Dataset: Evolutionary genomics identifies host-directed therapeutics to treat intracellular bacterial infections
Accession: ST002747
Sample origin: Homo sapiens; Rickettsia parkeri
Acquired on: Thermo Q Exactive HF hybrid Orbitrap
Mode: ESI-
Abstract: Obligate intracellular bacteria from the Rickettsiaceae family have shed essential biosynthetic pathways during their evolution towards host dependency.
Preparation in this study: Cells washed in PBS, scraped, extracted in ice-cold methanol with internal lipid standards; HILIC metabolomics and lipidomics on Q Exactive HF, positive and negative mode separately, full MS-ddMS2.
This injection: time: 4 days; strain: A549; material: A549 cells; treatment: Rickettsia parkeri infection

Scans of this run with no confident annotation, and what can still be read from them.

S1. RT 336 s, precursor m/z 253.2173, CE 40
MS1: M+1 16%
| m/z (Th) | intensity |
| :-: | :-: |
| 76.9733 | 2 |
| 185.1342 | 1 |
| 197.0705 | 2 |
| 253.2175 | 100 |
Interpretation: Tentative composition C16H29O2-. A better scan would help confirm this.

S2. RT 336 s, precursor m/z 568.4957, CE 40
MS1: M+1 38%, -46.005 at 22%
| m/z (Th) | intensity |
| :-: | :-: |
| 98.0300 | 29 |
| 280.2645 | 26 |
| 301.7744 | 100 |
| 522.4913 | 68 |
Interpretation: The ion is C34H66NO5-. A better scan would help confirm this. Much of the strong signal is not assigned to this ion.

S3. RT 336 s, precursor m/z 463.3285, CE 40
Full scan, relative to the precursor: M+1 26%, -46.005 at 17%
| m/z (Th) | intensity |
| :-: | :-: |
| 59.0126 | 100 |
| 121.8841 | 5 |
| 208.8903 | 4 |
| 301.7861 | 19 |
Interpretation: Tentative composition C24H47O8-.
